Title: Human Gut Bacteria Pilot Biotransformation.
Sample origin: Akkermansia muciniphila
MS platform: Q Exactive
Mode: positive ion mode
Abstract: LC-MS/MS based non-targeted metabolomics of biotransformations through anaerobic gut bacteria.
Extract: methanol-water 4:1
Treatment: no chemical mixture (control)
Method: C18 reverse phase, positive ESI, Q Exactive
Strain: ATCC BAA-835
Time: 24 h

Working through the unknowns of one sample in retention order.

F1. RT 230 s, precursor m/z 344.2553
[(70.066,5%)[C4H8N+] (72.082,45%)[C4H10N+] (86.097,100%)[C5H12N+] (132.102,3%) (185.165,82%)[C10H21N2O+ loss of C7H13NO3] (213.160,24%)[C11H21N2O2+ loss of C6H13NO2] (245.187,6%)[C12H25N2O3+ loss of C5H9NO]]
Result: [M+H]+ of C17H33N3O4; a weak lead is Val-Leu-Ile, CCC(C)C(NC(=O)C(CC(C)C)NC(=O)C(N)C(C)C)C(=O)O or something close to it.
Structure candidates for C17H33N3O4 [M+H]+, most likely first: 6% Val-Ile-Ile, CCC(C)C(NC(=O)C(NC(=O)C(N)C(C)C)C(C)CC)C(=O)O; 4% Val-Ile-Leu, CCC(C)C(NC(=O)C(N)C(C)C)C(=O)NC(CC(C)C)C(=O)O; 3% Val-Leu-Ile, CCC(C)C(NC(=O)C(CC(C)C)NC(=O)C(N)C(C)C)C(=O)O; 87% something else

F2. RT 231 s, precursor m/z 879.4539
[(70.066,100%)[C4H8N+] (86.061,8%)[C4H8NO+] (86.097,7%)[C5H12N+] (114.056,4%)[C5H8NO2+] (127.087,49%)[C6H11N2O+] (142.050,4%)[C6H8NO3+] (155.082,33%)[C7H11N2O2+] (171.077,8%)[C7H11N2O3+] (183.150,26%)[C10H19N2O+] (187.108,44%)[C8H15N2O3+] (195.150,5%)[C11H19N2O+] (211.109,4%) (238.119,5%)[C11H16N3O3+] (244.130,7%)[C10H18N3O4+] (256.130,5%) (268.130,9%) (357.178,13%) (454.231,17%)]
Result: Tentative composition C39H63N10O13+.

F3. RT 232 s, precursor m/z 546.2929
[(70.066,100%)[C4H8N+] (72.082,8%)[C4H10N+] (86.097,6%)[C5H12N+] (116.071,20%)[C5H10NO2+] (136.076,14%)[C8H10NO+] (143.118,11%)[C7H15N2O+] (171.113,4%)[C8H15N2O2+] (203.103,4%) (217.134,6%)[C13H17N2O+] (233.129,71%)[C13H17N2O2+] (245.129,7%)[C14H17N2O2+] (261.124,45%)[C14H17N2O3+] (268.166,4%) (279.135,7%)[C14H19N2O4+] (376.188,13%)[C19H26N3O5+ loss of C8H14N2O2]]
Result: [M+H]+ of C27H39N5O7; a weak lead is CC(N)C(=O)NC(C(=O)N1CCCC1C(=O)NC(Cc1ccc(O)cc1)C(=O)N1CCCC1C(=O)O)C(C)C or something close to it.
Structure candidates for C27H39N5O7 [M+H]+, most likely first: 58% CC(N)C(=O)NC(C(=O)N1CCCC1C(=O)NC(Cc1ccc(O)cc1)C(=O)N1CCCC1C(=O)O)C(C)C; 42% something else

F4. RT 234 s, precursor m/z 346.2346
[(69.071,4%) (74.061,25%)[C3H8NO+] (86.097,100%)[C5H12N+] (132.102,11%)[C6H14NO2+] (142.123,25%)[C8H16NO+] (152.107,5%)[C9H14NO+ loss of C7H18N2O4] (169.134,4%)[C9H17N2O+ loss of C7H15NO4] (187.145,49%)[C9H19N2O2+ loss of C7H13NO3] (197.129,6%)[C10H17N2O2+ loss of C6H15NO3] (215.140,40%)[C10H19N2O3+ loss of C6H13NO2] (233.150,36%)[C10H21N2O4+ loss of C6H11NO]]
Result: [M+H]+ of C16H31N3O5; a weak lead is Thr-Leu-Ile, CCC(C)C(NC(=O)C(CC(C)C)NC(=O)C(N)C(C)O)C(=O)O or something close to it. Class: Polypeptides.
Structure candidates for C16H31N3O5 [M+H]+, most likely first: 13% Thr-Ile-Ile, CCC(C)C(NC(=O)C(NC(=O)C(N)C(C)O)C(C)CC)C(=O)O; 7% Thr-Ile-Leu, CCC(C)C(NC(=O)C(N)C(C)O)C(=O)NC(CC(C)C)C(=O)O; 5% Thr-Leu-Ile, CCC(C)C(NC(=O)C(CC(C)C)NC(=O)C(N)C(C)O)C(=O)O; 75% something else

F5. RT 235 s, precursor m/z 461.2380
[(70.066,86%)[C4H8N+] (72.082,5%)[C4H10N+] (86.097,8%)[C5H12N+] (101.072,5%)[C4H9N2O+] (110.072,44%)[C5H8N3+] (157.098,24%)[C7H13N2O2+] (178.134,9%)[C10H16N3+] (183.150,5%)[C10H19N2O+] (205.101,10%)[C16H13+] (223.156,21%) (229.155,100%)[C11H21N2O3+] (251.151,25%)]
Result: Tentative composition C21H34N4NaO6+. This ion alone may not settle the call.

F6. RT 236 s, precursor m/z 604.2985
[(70.066,100%)[C4H8N+] (72.082,37%)[C4H10N+] (84.045,3%) (84.082,3%) (86.097,13%)[C5H12N+] (116.071,21%)[C5H10NO2+] (136.076,37%)[C8H10NO+] (169.134,35%)[C9H17N2O+] (197.129,21%)[C10H17N2O2+] (201.124,4%) (217.118,4%) (227.103,30%)[C10H15N2O4+] (229.119,5%)[C10H17N2O4+] (233.129,26%)[C13H17N2O2+] (261.124,24%)[C14H17N2O3+] (326.172,14%)[C15H24N3O5+] (360.193,6%)[C19H26N3O4+] (489.236,5%)[C24H33N4O7+ loss of C5H9NO2]]
Result: [M+H]+ of C29H41N5O9; probably beta-casochemotide-1, CC(C)C(NC(=O)C1CCCN1C(=O)C(N)Cc1ccc(O)cc1)C(=O)NC(CCC(=O)O)C(=O)N1CCCC1C(=O)O or a near isomer.
Structure candidates for C29H41N5O9 [M+H]+, most likely first: 77% beta-casochemotide-1, CC(C)C(NC(=O)C1CCCN1C(=O)C(N)Cc1ccc(O)cc1)C(=O)NC(CCC(=O)O)C(=O)N1CCCC1C(=O)O; 23% something else

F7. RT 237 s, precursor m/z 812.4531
[(70.066,100%)[C4H8N+] (72.082,76%)[C4H10N+] (86.097,11%)[C5H12N+] (158.093,38%)[C6H12N3O2+] (171.113,10%)[C8H15N2O2+] (183.150,84%)[C10H19N2O+] (186.088,38%)[C7H12N3O3+] (199.108,14%)[C9H15N2O3+] (211.145,62%)[C11H19N2O2+] (215.140,16%)[C10H19N2O3+] (217.119,82%)[C9H17N2O4+] (226.119,17%)[C10H16N3O3+] (268.130,10%) (285.156,42%) (294.182,16%)[C15H24N3O3+] (312.193,67%) (318.167,23%) (528.305,11%)]
Result: Tentative composition C36H62N9O12+.

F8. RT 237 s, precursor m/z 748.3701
[(70.066,100%)[C4H8N+] (84.045,6%)[C4H6NO+] (84.082,18%)[C5H10N+] (86.097,7%)[C5H12N+] (101.072,6%)[C4H9N2O+] (120.081,5%)[C8H10N+] (129.103,23%)[C6H13N2O+] (130.087,8%)[C6H12NO2+] (136.076,6%)[C8H10NO+] (147.113,16%)[C6H15N2O2+] (167.082,9%)[C8H11N2O2+] (185.093,15%)[C8H13N2O3+] (217.134,29%)[C13H17N2O+] (226.156,17%)[C11H20N3O2+] (233.096,15%) (244.166,55%)[C11H22N3O3+] (245.130,7%)[C14H17N2O2+] (261.091,10%)]
Result: [M+H]+ of C35H53N7O9S; probably CSCCC(NC(=O)C(N)CCC(=O)O)C(=O)N1CCCC1C(=O)NC(Cc1ccccc1)C(=O)N1CCCC1C(=O)NC(CCCCN)C(=O)O or a near isomer.
Structure candidates for C35H53N7O9S [M+H]+, most likely first: 77% CSCCC(NC(=O)C(N)CCC(=O)O)C(=O)N1CCCC1C(=O)NC(Cc1ccccc1)C(=O)N1CCCC1C(=O)NC(CCCCN)C(=O)O; 23% something else

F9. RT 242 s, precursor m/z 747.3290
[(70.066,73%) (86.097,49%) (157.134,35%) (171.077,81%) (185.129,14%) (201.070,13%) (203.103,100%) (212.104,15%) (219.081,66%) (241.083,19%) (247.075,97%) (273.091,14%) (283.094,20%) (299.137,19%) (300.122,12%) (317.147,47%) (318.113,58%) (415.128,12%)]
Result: Low-mass fragments fit 171.077 C7H11N2O3+, 86.097 C5H12N+, 70.066 C4H8N+. Commonly read as 86.097 (leucine or isoleucine immonium), 70.066 (proline immonium), though other structures fit. Formula candidates: C40H51N4O6S2+ (score 0.11, explains 100%).

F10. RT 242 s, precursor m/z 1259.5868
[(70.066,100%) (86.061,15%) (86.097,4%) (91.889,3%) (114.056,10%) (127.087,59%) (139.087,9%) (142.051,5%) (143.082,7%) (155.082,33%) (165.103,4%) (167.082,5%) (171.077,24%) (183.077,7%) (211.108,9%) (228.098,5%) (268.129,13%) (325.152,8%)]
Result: Low-mass fragments fit 171.077 C7H11N2O3+, 114.056 C5H8NO2+, 86.061 C4H8NO+, 70.066 C4H8N+. Commonly read as 70.066 (proline immonium), though other structures fit.

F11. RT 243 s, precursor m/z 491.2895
[(70.066,100%)[C4H8N+] (72.082,17%)[C4H10N+] (86.097,38%)[C5H12N+] (169.134,19%)[C9H17N2O+] (183.150,38%)[C10H19N2O+] (197.129,20%)[C10H17N2O2+] (211.145,14%)[C11H19N2O2+] (213.124,3%) (263.140,9%)[C14H19N2O3+] (279.135,19%)[C14H19N2O4+] (295.166,4%)[C15H23N2O4+ loss of C10H16N2O2] (310.213,5%)[C16H28N3O3+ loss of C9H11NO3] (392.219,7%)[C20H30N3O5+ loss of C5H9NO] (491.288,3%)[C25H39N4O6+ precursor]]
Result: Ion C25H39N4O6+, likely [M+H]+ of C25H38N4O6; structure open. A better scan would help confirm this.

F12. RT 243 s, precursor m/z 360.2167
[(70.066,11%)[C4H8N+] (86.097,88%)[C5H12N+] (88.040,5%)[C3H6NO2+] (132.102,12%)[C6H14NO2+] (141.103,8%)[C7H13N2O+] (150.059,4%) (156.102,9%)[C8H14NO2+] (183.113,17%)[C9H15N2O2+ loss of C7H15NO4] (201.124,100%)[C9H17N2O3+ loss of C7H13NO3] (229.119,26%)[C10H17N2O4+ loss of C6H13NO2] (247.129,10%)[C10H19N2O5+ loss of C6H11NO]]
Result: [M+H]+ of C16H29N3O6; a weak lead is Leu-Asp-Ile, CCC(C)C(NC(=O)C(CC(=O)O)NC(=O)C(N)CC(C)C)C(=O)O or something close to it.
Structure candidates for C16H29N3O6 [M+H]+, most likely first: 13% Ile-Asp-Ile, CCC(C)C(N)C(=O)NC(CC(=O)O)C(=O)NC(C(=O)O)C(C)CC; 8% Leu-Asp-Ile, CCC(C)C(NC(=O)C(CC(=O)O)NC(=O)C(N)CC(C)C)C(=O)O; 6% Ile-Asp-Leu, CCC(C)C(N)C(=O)NC(CC(=O)O)C(=O)NC(CC(C)C)C(=O)O; 6% Leu-Asp-Leu, CC(C)CC(N)C(=O)NC(CC(=O)O)C(=O)NC(CC(C)C)C(=O)O; 67% something else

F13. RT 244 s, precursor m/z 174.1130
[(86.097,100%)[C5H12N+ loss of C3H4O3] (128.107,19%)[C7H14NO+ loss of CH2O2] (132.102,26%)[C6H14NO2+ loss of C2H2O]]
Result: [M+H]+ of C8H15NO3; a weak lead is N-acetyl-l-leucine, CC(=O)NC(CC(C)C)C(=O)O or something close to it. Class: Carboxylic acids and derivatives.
Structure candidates for C8H15NO3 [M+H]+, most likely first: 63% N-acetyl-l-leucine, CC(=O)NC(CC(C)C)C(=O)O; 6% N-Acetyl-allo-isoleucine, CCC(C)C(NC(C)=O)C(=O)O; 6% N-acetyl-d-norleucine, CCCCC(NC(C)=O)C(=O)O; 25% something else

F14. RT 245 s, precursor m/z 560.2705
[(70.066,100%)[C4H8N+] (72.082,5%)[C4H10N+] (86.097,19%)[C5H12N+] (120.081,33%)[C8H10N+] (129.103,4%)[C6H13N2O+] (141.103,34%)[C7H13N2O+] (148.061,4%) (169.098,29%)[C8H13N2O2+] (171.077,4%) (203.103,5%)[C8H15N2O4+] (217.135,6%)[C13H17N2O+] (243.134,3%) (245.113,80%)[C10H17N2O5+] (300.156,7%)[C13H22N3O5+] (316.167,6%)[C17H22N3O3+] (392.183,5%)[C19H26N3O6+ loss of C8H12N2O2]]
Result: [M+H]+ of C27H37N5O8; probably CC(N)C(=O)N1CCCC1C(=O)NC(Cc1ccccc1)C(=O)N1CCCC1C(=O)NC(CCC(=O)O)C(=O)O or a near isomer.
Structure candidates for C27H37N5O8 [M+H]+, most likely first: 77% CC(N)C(=O)N1CCCC1C(=O)NC(Cc1ccccc1)C(=O)N1CCCC1C(=O)NC(CCC(=O)O)C(=O)O; 23% something else

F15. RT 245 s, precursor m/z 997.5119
[(70.066,63%)[C4H8N+] (84.045,10%)[C4H6NO+] (86.097,8%)[C5H12N+] (110.072,100%)[C5H8N3+] (155.093,35%)[C6H11N4O+] (181.098,18%)[C9H13N2O2+] (183.150,7%)[C10H19N2O+] (191.082,55%)[C10H11N2O2+] (209.092,11%)[C10H13N2O3+] (217.119,34%) (249.100,10%)[C11H13N4O3+] (266.126,22%) (302.167,8%) (314.172,43%) (346.151,36%) (363.178,34%) (446.216,7%) (474.211,17%)]
Result: Tentative composition C46H69N12O13+.

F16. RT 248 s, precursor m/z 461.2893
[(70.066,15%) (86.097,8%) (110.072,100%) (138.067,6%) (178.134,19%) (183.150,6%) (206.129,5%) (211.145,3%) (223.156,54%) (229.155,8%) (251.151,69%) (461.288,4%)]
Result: Low-mass fragments fit 86.097 C5H12N+, 70.066 C4H8N+.

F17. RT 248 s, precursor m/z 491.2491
[(70.066,100%)[C4H8N+] (72.082,20%)[C4H10N+] (102.056,4%) (166.087,4%) (201.124,9%)[C9H17N2O3+] (229.119,5%)[C10H17N2O4+] (263.140,80%)[C14H19N2O3+]]
Result: The ion is C24H35N4O7+. A better scan would help confirm this.

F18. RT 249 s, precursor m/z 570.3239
[(70.066,100%)[C4H8N+] (72.082,7%)[C4H10N+] (86.097,57%)[C5H12N+] (127.087,35%)[C6H11N2O+] (143.118,26%)[C7H15N2O+] (155.082,67%)[C7H11N2O2+] (171.113,13%)[C8H15N2O2+] (172.109,11%)[C7H14N3O2+] (189.124,8%)[C8H17N2O3+] (212.104,31%)[C9H14N3O3+] (228.135,9%)[C10H18N3O3+] (244.130,26%) (268.166,10%)[C13H22N3O3+] (279.182,9%) (297.193,29%) (325.188,13%) (343.199,26%)[C15H27N4O5+] (400.220,12%)[C17H30N5O6+ loss of C8H14N2O2]]
Result: Tentative composition C25H44N7O8+.

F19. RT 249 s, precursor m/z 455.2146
[(70.066,89%)[C4H8N+] (72.082,35%)[C4H10N+] (84.045,50%)[C4H6NO+] (86.097,4%)[C5H12N+] (102.056,88%)[C4H8NO2+] (118.087,31%)[C5H12NO2+] (155.118,4%) (181.098,58%)[C9H13N2O2+] (183.113,86%)[C9H15N2O2+] (191.082,5%)[C10H11N2O2+] (209.093,47%)[C10H13N2O3+] (211.108,7%)[C10H15N2O3+] (229.119,100%)[C10H17N2O4+] (247.130,8%)[C10H19N2O5+] (338.135,19%)[C15H20N3O6+ loss of C5H11NO2]]
Result: Ion C20H31N4O8+, likely [M+H]+ of C20H30N4O8; structure open. Class: Polypeptides.
Structure candidates for C20H32N4O9 [M+H-H2O]+, most likely first: 10% CC(C)C(NC(=O)C(CCC(=O)O)NC(=O)C1CCCN1C(=O)C(N)CCC(=O)O)C(=O)O (in silico); 90% something else

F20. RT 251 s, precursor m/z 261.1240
[(68.050,3%) (86.061,49%)[C4H8NO+ loss of C10H9NO2] (114.056,12%)[C5H8NO2+ loss of C9H9NO] (120.081,100%)[C8H10N+ phenylalanine immonium] (131.050,4%) (170.069,11%)[C7H10N2O3+•] (170.097,4%) (233.129,8%)[C13H17N2O2+ loss of CO] (261.124,85%)[C14H17N2O3+ precursor]]
Result: Likely cyclo(Phe-4-Hyp), O=C1C(Cc2ccccc2)N=C(O)C2CC(O)CN12 (C14H16N2O3, [M+H]+).
Structure candidates for C14H16N2O3 [M+H]+, most likely first: 73% cyclo(Phe-4-Hyp), O=C1C(Cc2ccccc2)N=C(O)C2CC(O)CN12; 10% cyclo(-L-Phe-D-6-Hyp), O=C1C(Cc2ccccc2)N=C(O)C2(O)CCCN12; 17% something else

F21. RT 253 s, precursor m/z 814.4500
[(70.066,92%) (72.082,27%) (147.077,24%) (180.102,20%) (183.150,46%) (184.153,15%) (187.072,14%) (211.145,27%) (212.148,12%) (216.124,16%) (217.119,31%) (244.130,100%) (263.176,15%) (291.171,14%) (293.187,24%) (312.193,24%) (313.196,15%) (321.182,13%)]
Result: Low-mass fragments fit 147.077 C5H11N2O3+, 72.082 C4H10N+, 70.066 C4H8N+. Commonly read as 70.066 (proline immonium), though other structures fit.

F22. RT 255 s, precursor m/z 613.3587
[(70.066,100%)[C4H8N+] (72.082,17%)[C4H10N+] (86.097,27%)[C5H12N+] (127.087,6%)[C6H11N2O+] (155.082,35%)[C7H11N2O2+] (169.134,17%)[C9H17N2O+] (183.150,5%)[C10H19N2O+] (197.129,14%)[C10H17N2O2+] (215.140,4%)[C10H19N2O3+] (229.156,5%)[C11H21N2O3+] (231.171,5%)[C11H23N2O3+] (254.151,5%)[C12H20N3O3+] (256.130,7%)[C11H18N3O4+] (284.125,42%)[C12H18N3O5+] (355.198,4%) (369.215,5%) (383.194,10%)[C17H27N4O6+] (397.209,6%)[C18H29N4O6+]]
Result: Ion C28H49N6O9+, likely [M+H]+ of C28H48N6O9; structure open. A better scan would help confirm this.

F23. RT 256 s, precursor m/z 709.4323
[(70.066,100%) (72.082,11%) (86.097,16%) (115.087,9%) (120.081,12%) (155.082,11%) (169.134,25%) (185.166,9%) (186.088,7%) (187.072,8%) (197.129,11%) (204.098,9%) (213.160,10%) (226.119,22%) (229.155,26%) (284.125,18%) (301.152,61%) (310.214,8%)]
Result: Low-mass fragments fit 120.081 C8H10N+, 115.087 C5H11N2O+, 86.097 C5H12N+, 72.082 C4H10N+, 70.066 C4H8N+. Commonly read as 86.097 (leucine or isoleucine immonium), 70.066 (proline immonium), though other structures fit.

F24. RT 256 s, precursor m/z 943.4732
[(70.066,77%)[C4H8N+] (72.082,22%)[C4H10N+] (86.097,19%)[C5H12N+] (102.056,10%)[C4H8NO2+] (127.087,15%)[C6H11N2O+] (155.082,70%)[C7H11N2O2+] (169.098,6%)[C8H13N2O2+] (186.124,28%)[C8H16N3O2+] (187.072,8%) (197.129,9%)[C10H17N2O2+] (214.119,7%)[C9H16N3O3+] (217.083,7%)[C8H13N2O5+] (229.155,10%)[C11H21N2O3+] (243.134,6%)[C11H19N2O4+] (256.130,16%) (284.125,100%) (369.214,15%) (397.209,20%)]
Result: Tentative composition C40H67N10O16+.

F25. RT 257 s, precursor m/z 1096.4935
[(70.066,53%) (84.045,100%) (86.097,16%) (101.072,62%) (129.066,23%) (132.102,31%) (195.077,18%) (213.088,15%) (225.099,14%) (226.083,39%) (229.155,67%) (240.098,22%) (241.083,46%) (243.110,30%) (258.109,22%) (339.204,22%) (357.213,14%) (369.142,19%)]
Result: Low-mass fragments fit 101.072 C4H9N2O+, 86.097 C5H12N+, 84.045 C4H6NO+, 70.066 C4H8N+. Commonly read as 86.097 (leucine or isoleucine immonium), 84.045 (glutamate or glutamine fragment), 70.066 (proline immonium), though other structures fit.
